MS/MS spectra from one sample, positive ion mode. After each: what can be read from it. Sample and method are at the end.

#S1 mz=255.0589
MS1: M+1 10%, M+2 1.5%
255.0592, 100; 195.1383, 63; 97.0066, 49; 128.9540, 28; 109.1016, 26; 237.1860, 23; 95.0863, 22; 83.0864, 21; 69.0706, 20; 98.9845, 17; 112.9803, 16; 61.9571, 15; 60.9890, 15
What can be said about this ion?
Formula: undetermined. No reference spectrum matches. Retention time: 0.4 min. Energy setting: 27.5.

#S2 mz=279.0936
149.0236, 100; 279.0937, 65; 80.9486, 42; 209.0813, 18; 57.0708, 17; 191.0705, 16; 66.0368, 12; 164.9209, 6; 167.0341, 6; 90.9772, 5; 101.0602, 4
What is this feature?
Best ion formula, uncertain: C18H16OP+. Much of the strong signal is not assigned to this ion. The spectrum may be mixed. Retention time: 0.4 min. Energy setting: 27.5.

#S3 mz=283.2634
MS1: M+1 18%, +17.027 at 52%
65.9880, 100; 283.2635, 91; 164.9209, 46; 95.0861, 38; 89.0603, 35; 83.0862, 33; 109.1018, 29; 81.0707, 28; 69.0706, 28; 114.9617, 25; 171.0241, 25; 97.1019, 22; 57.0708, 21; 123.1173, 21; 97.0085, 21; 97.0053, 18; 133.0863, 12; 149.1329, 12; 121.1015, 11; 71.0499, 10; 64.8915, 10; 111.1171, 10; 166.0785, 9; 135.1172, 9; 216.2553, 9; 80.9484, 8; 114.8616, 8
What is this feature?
Ion C18H35O2+, likely [M+H]+ of C18H34O2; structure open. Retention time: 0.4 min. Energy setting: 27.5.
Fragment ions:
  m/z 57.0708 C4H9+
  m/z 69.0706 C5H9+
  m/z 71.0499 C4H7O+
  m/z 81.0707 C6H9+
  m/z 83.0862 C6H11+
  m/z 95.0861 C7H11+ loss of C11H24O2
  m/z 97.1019 C7H13+ loss of C11H22O2
  m/z 109.1018 C8H13+ loss of C10H22O2
  m/z 111.1171 C8H15+ loss of C10H20O2
  m/z 121.1015 C9H13+ loss of C9H22O2
  m/z 123.1173 C9H15+ loss of C9H20O2
  m/z 135.1172 C10H15+ loss of C8H20O2
  m/z 149.1329 C11H17+ loss of C7H18O2
  m/z 283.2635 C18H35O2+ precursor

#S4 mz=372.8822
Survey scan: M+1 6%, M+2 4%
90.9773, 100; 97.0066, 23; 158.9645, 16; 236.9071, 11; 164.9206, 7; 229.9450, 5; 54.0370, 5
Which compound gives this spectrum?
Likely inorganic or metal-containing ion. Retention time: 0.4 min. Energy setting: 27.5.

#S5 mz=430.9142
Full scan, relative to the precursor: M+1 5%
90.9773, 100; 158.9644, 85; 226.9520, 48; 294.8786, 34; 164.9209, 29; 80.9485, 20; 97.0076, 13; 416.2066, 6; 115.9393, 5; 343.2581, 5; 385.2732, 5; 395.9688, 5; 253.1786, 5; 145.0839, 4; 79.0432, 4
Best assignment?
Reads as salt cluster ion (C6H6O12Na7+). Retention time: 0.5 min. Energy setting: 27.5.

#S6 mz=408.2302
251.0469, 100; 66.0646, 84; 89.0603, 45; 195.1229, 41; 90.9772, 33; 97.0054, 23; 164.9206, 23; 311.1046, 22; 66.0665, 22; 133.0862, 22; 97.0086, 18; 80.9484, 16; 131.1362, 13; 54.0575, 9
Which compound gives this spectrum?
Low-mass fragments fit 133.0862 C6H13O3+, 89.0603 C4H9O2+. Commonly read as 133.0862 (polyethylene glycol unit), 89.0603 (polyethylene glycol unit), though other structures fit. Formula: undetermined. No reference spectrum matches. The spectrum may be mixed. Retention time: 0.5 min. Energy setting: 27.5.

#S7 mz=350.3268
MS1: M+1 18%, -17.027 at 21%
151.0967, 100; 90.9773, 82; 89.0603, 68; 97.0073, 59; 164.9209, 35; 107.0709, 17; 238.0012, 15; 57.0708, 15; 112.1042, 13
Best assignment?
[M+NH4]+ of C19H40O4; a weak lead is 2-[2-(2-tridecoxyethoxy)ethoxy]ethanol, CCCCCCCCCCCCCOCCOCCOCCO or something close to it. Much of the strong signal is not assigned to this ion. Retention time: 0.5 min. Energy setting: 27.5.

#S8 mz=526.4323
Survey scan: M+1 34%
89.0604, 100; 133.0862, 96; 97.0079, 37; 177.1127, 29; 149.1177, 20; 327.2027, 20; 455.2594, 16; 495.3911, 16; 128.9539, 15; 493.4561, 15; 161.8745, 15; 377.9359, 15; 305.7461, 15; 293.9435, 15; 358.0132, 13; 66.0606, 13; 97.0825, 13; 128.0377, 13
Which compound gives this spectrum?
Ion C27H60NO8+, likely [M+NH4]+ of C27H56O8; structure open. A better scan would help confirm this. Retention time: 0.5 min. Energy setting: 27.5.
Candidates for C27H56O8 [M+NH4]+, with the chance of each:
  CCCCCCCCCCCCCOCCOCCOCCOCCOCCOCCOCCO, p=0.32
  CC(C)CCCCCCCCCCOCCOCCOCCOCCOCCOCCOCCO, p=0.04
  something else, p=0.64
Fragment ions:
  m/z 149.1177 C7H17O3+
  m/z 327.2027 C14H31O8+ loss of C13H29N
  m/z 495.3911 C26H55O8+ loss of CH5N

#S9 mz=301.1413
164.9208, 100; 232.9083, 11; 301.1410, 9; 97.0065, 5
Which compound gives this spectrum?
Ion formula C16H22NaO4+; adduct and structure open. This ion alone may not settle the call. Much of the strong signal is not assigned to this ion. The spectrum may be mixed. Retention time: 0.5 min. Energy setting: 27.5.

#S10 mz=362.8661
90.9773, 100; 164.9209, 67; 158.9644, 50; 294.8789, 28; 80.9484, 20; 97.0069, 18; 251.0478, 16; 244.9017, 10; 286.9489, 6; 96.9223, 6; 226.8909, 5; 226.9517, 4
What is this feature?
Likely inorganic or metal-containing ion. The spectrum may be mixed. Retention time: 0.5 min. Energy setting: 27.5.

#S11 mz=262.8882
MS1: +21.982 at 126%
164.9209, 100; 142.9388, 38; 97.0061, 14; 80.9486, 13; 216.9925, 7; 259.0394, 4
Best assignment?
Likely inorganic or metal-containing ion. Retention time: 0.5 min. Energy setting: 27.5.

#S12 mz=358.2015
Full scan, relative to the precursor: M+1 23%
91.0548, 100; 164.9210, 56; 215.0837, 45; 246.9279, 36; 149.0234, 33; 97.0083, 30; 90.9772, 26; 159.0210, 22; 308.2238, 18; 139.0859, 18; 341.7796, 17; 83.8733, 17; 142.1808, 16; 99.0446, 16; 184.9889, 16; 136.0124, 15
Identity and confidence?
Best ion formula, uncertain: C21H28NO4+. Much of the strong signal is not assigned to this ion. Retention time: 0.5 min. Energy setting: 27.5.

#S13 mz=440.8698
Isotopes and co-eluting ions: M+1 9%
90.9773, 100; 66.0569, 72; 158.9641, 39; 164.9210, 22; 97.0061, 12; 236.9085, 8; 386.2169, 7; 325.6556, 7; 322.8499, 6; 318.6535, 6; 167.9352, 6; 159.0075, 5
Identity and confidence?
Likely inorganic or metal-containing ion. Retention time: 0.5 min. Energy setting: 27.5.

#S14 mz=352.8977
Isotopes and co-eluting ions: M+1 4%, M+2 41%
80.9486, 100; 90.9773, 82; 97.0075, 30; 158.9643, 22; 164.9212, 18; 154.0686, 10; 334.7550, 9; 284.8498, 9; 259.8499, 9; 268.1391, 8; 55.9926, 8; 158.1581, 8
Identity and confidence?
Likely inorganic or metal-containing ion. Retention time: 0.5 min. Energy setting: 27.5.

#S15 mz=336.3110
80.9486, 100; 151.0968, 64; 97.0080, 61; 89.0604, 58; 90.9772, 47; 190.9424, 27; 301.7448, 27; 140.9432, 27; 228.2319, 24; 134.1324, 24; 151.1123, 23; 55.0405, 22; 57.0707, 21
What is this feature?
Ion formula C18H42NO4+; adduct and structure open. Much of the strong signal is not assigned to this ion. The spectrum may be mixed. Retention time: 0.5 min. Energy setting: 27.5.

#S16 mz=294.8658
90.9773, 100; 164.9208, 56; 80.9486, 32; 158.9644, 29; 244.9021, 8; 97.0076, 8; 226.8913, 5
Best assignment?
Likely inorganic or metal-containing ion. The spectrum may be mixed. Retention time: 0.5 min. Energy setting: 27.5.

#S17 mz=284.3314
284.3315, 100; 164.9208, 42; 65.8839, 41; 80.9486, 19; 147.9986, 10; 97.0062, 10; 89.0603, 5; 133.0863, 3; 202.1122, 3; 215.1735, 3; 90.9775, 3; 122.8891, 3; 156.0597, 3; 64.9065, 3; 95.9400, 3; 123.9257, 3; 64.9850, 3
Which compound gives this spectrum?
Formula: undetermined. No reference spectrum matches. The spectrum may be mixed. Retention time: 0.5 min. Energy setting: 27.5.

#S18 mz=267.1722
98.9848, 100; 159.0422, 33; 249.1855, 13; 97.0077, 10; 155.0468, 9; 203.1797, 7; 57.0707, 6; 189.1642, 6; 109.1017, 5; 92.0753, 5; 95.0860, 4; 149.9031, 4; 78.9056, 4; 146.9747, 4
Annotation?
[M+H]+ of C12H27O4P; probably Tributyl phosphate, CCCCOP(=O)(OCCCC)OCCCC or a near isomer. Class: Organic phosphoric acids and derivatives. The spectrum may be mixed. Retention time: 0.5 min. Energy setting: 27.5.
Candidates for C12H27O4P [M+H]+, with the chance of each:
  Tributyl phosphate, CCCCOP(=O)(OCCCC)OCCCC, p=0.39
  Triisobutyl phosphate, CC(C)COP(=O)(OCC(C)C)OCC(C)C, p=0.04
  something else, p=0.57
Fragment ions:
  m/z 57.0707 C4H9+
  m/z 95.0860 C7H11+ loss of C5H17O4P
  m/z 98.9848 H4O4P+ loss of C12H24
  m/z 109.1017 C8H13+ loss of C4H15O4P
  m/z 155.0468 C4H12O4P+ loss of C8H16

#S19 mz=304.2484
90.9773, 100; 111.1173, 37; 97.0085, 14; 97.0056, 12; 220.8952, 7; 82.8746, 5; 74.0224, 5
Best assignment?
Ion formula C16H34NO4+; adduct and structure open. A better scan would help confirm this. Much of the strong signal is not assigned to this ion. The spectrum may be mixed. Retention time: 0.5 min. Energy setting: 27.5.

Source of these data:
Organism or sample type: Homo sapiens
Instrument: Thermo Q Exactive Orbitrap
Preparation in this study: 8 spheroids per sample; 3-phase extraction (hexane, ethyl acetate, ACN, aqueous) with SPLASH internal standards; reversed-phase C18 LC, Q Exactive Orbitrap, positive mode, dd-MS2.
This injection: extract: hexane phase; method: hexane phase; reversed phase C18; positive mode; treatment: adipogenic differentiation cocktail; material: Adipocyte spheroids; time: day 19; strain: TERT-hWA
Title: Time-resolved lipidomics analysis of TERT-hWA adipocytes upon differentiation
